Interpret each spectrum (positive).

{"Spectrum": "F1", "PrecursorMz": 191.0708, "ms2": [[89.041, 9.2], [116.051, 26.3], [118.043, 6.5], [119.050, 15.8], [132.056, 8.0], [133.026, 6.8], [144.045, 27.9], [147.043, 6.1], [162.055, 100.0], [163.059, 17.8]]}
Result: Best ion formula, uncertain: C11H11O3+. This ion alone may not settle the call. Some main peaks are unassigned, so the spectrum may be mixed. Eluted at 82 s.

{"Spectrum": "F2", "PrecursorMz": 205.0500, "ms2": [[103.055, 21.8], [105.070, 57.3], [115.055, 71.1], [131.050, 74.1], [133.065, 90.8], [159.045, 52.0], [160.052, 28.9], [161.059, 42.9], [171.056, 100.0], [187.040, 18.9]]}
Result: C11H9O4+; most likely C11H8O4 as [M+H]+. No structure assigned. (p = 0.98). Eluted at 113 s.
Chance of each structure for C11H8O4 [M+H]+: 3,5-dihydroxynaphthalene-1-carboxylic acid, O=C(O)c1cc(O)cc2c(O)cccc12 0.11; none of these 0.89
Peak formulas, by exact mass: m/z 103.055 C8H7+ loss of C3H2O4; m/z 105.070 C8H9+ loss of C3O4; m/z 115.055 C9H7+ loss of C2H2O4; m/z 131.050 C9H7O+ loss of C2H2O3; m/z 133.065 C9H9O+ loss of C2O3; m/z 159.045 C10H7O2+ loss of CH2O2; m/z 160.052 C10H8O2+•; m/z 161.059 C10H9O2+ loss of CO2; m/z 187.040 C11H7O3+ loss of H2O

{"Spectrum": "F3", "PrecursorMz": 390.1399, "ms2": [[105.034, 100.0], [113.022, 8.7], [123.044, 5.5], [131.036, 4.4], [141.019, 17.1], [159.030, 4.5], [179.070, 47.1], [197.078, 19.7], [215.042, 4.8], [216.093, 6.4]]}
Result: [M+NH4]+ of C16H20O10; probably O=C(OCC(O)COC1OC(C(=O)O)C(O)C(O)C1O)c1ccccc1 or a near isomer. This scan alone may not settle the call. (p = 0.71). Eluted at 194 s.
Chance of each structure for C16H20O10 [M+NH4]+: O=C(OCC(O)COC1OC(C(=O)O)C(O)C(O)C1O)c1ccccc1 0.34; none of these 0.66
Peak formulas, by exact mass: m/z 105.034 C7H5O+; m/z 123.044 C7H7O2+; m/z 141.019 C6H5O4+; m/z 179.070 C10H11O3+

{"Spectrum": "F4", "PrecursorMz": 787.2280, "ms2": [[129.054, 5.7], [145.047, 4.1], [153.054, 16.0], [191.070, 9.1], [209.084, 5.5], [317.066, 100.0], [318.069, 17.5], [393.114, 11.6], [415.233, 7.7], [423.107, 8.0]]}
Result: Best ion formula, uncertain: C34H43O21+. This scan alone may not settle the call. (p = 0.79). Eluted at 218 s.
Chance of each structure: COc1cc(-c2oc3cc(OC4OC(COC5OC(C)C(O)C(O)C5O)C(O)C(O)C4O)cc(O)c3c(=O)c2OC2OC(CO)C(O)C(O)C2O)ccc1O as [M+H]+ 0.08; COc1cc(-c2oc3cc(OC4OC(CO)C(O)C(O)C4O)cc(O)c3c(=O)c2OC2OC(COC3OC(C)C(O)C(O)C3O)C(O)C(O)C2O)ccc1O as [M+H]+ 0.06; COc1ccc(-c2oc3cc(OC4OC(CO)C(O)C(O)C4O)cc(O)c3c(=O)c2OC2OC(COC3OC(C)C(O)C(O)C3O)C(O)C(O)C2O)cc1O as [M+H]+ 0.05; COc1cc(-c2[o+]c3cc(O)cc(OC4OC(CO)C(O)C(O)C4O)c3cc2OC2OC(COC3OC(C)C(O)C(O)C3O)C(O)C(O)C2O)cc(O)c1O as [M]+ 0.05; none of these 0.76
Peak formulas, by exact mass: m/z 153.054 C8H9O3+; m/z 191.070 C11H11O3+; m/z 317.066 C16H13O7+; m/z 415.233 C21H35O8+; m/z 423.107 C23H19O8+

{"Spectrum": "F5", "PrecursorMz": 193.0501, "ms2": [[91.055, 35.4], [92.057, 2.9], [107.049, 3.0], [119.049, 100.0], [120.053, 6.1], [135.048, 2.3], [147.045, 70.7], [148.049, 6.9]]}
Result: C10H9O4+; most likely C10H8O4 as [M+H]+. No structure assigned. (p = 0.81). Eluted at 39 s.
Peak formulas, by exact mass: m/z 91.055 C7H7+ loss of C3H2O4; m/z 119.049 C8H7O+ loss of C2H2O3; m/z 147.045 C9H7O2+ loss of CH2O2

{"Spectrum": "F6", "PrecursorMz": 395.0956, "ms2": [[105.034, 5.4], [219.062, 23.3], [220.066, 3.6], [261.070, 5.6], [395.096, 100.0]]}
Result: Tentatively O=C(OCC(O)COC1OC(C(=O)O)C(O)C(O)C1O)c1ccccc1 or a related isomer (C16H20O10, [M+Na]+). (p = 0.70). Eluted at 193 s.
Chance of each structure for C16H20O10 [M+Na]+: O=C(OCC(O)COC1OC(C(=O)O)C(O)C(O)C1O)c1ccccc1 0.34; none of these 0.66
Peak formulas, by exact mass: m/z 105.034 C7H5O+; m/z 219.062 C10H12NaO4+ loss of C6H8O6; m/z 395.096 precursor

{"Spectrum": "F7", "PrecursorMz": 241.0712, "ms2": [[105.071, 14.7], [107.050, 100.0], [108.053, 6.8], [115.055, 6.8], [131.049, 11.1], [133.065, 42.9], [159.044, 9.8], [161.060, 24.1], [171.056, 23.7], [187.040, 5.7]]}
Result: Tentatively Eucomic acid, O=C(O)CC(O)(Cc1ccc(O)cc1)C(=O)O (C11H12O6, [M+H]+). (p = 0.61). Eluted at 115 s.
Chance of each structure for C11H12O6 [M+H]+: Eucomic acid, O=C(O)CC(O)(Cc1ccc(O)cc1)C(=O)O 0.61; 2-hydroxy-2-[2-(4-hydroxyphenyl)ethyl]propanedioic acid, O=C(O)C(O)(CCc1ccc(O)cc1)C(=O)O 0.04; O=C(O)C(Cc1ccc(O)c(CO)c1)C(=O)O 0.03; none of these 0.32
Peak formulas, by exact mass: m/z 105.071 C8H9+ loss of C3H4O6; m/z 107.050 C7H7O+ loss of C4H6O5; m/z 115.055 C9H7+ loss of C2H6O6; m/z 131.049 C9H7O+ loss of C2H6O5; m/z 133.065 C9H9O+ loss of C2H4O5; m/z 159.044 C10H7O2+ loss of CH6O4; m/z 161.060 C10H9O2+ loss of CH4O4; m/z 187.040 C11H7O3+ loss of 3 H2O

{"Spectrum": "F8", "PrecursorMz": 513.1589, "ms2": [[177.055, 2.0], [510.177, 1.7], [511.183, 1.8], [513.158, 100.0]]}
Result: Ion formula C21H30NaO13+; adduct and structure open. This ion alone may not settle the call. Eluted at 192 s.

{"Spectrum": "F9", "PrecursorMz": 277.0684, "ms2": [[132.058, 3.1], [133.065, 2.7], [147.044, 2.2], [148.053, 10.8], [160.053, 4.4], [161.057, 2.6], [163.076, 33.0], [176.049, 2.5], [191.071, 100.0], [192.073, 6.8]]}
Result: C12H14NaO6+; most likely C12H14O6 as [M+Na]+. No structure assigned. This ion alone may not settle the call. (p = 0.79). Eluted at 203 s.
Peak formulas, by exact mass: m/z 163.076 C10H11O2+ loss of C2H3NaO4; m/z 191.071 C11H11O3+ loss of CH3NaO3

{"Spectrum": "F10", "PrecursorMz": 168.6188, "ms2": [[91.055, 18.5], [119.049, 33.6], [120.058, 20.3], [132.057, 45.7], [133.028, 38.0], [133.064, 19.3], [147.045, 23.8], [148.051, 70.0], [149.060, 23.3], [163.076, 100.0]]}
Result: Unknown. Eluted at 161 s.

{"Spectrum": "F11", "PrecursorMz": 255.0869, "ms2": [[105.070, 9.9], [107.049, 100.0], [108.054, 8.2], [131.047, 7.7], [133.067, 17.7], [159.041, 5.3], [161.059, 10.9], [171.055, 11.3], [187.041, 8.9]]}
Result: C12H15O6+; most likely C12H14O6 as [M+H]+. No structure assigned. (p = 0.86). Eluted at 200 s.
Peak formulas, by exact mass: m/z 105.070 C8H9+ loss of C4H6O6; m/z 107.049 C7H7O+ loss of C5H8O5

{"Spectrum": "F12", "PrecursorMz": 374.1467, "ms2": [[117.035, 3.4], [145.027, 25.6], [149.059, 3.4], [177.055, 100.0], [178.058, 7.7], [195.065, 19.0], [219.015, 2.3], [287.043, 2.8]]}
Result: Best ion formula, uncertain: C16H24NO9+. This scan alone may not settle the call. (p = 0.50). Eluted at 176 s.
Chance of each structure for C16H20O9 [M+NH4]+: COc1ccc(C=CC(=O)O)c(OC2OC(CO)C(O)C(O)C2O)c1 0.12; none of these 0.88
Peak formulas, by exact mass: m/z 177.055 C10H9O3+ loss of C6H15NO6; m/z 195.065 C10H11O4+ loss of C6H13NO5

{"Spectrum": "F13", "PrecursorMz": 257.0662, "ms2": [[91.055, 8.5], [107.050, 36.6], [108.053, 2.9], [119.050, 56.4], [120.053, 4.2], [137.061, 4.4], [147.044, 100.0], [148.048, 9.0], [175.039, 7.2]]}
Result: [M+H]+ of C11H12O7, probably Piscidic Acid, O=C(O)C(O)C(O)(Cc1ccc(O)cc1)C(=O)O. (p = 0.72). Eluted at 38 s.
Chance of each structure for C11H12O7 [M+H]+: Piscidic Acid, O=C(O)C(O)C(O)(Cc1ccc(O)cc1)C(=O)O 0.72; none of these 0.28
Peak formulas, by exact mass: m/z 91.055 C7H7+ benzyl/tropylium; m/z 107.050 C7H7O+ hydroxybenzyl; m/z 119.050 C8H7O+ loss of C3H6O6; m/z 147.044 C9H7O2+ loss of C2H6O5; m/z 175.039 C10H7O3+ loss of CH6O4

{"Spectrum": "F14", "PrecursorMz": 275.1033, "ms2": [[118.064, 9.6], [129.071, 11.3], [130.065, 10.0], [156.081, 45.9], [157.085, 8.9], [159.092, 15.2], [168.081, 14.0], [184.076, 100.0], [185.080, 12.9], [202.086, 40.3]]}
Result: Ranked ion formulas (unconfirmed): C14H15N2O4+, score 0.94. Top candidate: [M+H]+ of C14H14N2O4. If C14H15N2O4+: assigned ions: 202.086 C12H12NO2+, 184.076 C12H10NO+, 168.081 C12H10N+, 159.092 C10H11N2+, 156.081 C11H10N+, 130.065 C9H8N+, 129.071 C10H9+. Eluted at 183 s.

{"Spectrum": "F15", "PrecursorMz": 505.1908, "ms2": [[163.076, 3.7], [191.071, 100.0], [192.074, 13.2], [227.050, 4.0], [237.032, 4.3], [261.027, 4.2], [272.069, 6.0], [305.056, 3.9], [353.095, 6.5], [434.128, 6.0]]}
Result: Best ion formula, uncertain: C22H33O13+. This scan alone may not settle the call. (p = 0.52). Eluted at 205 s.
Peak formulas, by exact mass: m/z 191.071 C11H11O3+

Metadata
Source given for the study: food metagenome
MS platform: maXis
Run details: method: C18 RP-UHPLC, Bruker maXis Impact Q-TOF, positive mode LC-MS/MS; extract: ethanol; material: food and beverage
Project: Global Foodomics dataset 3500
Accession: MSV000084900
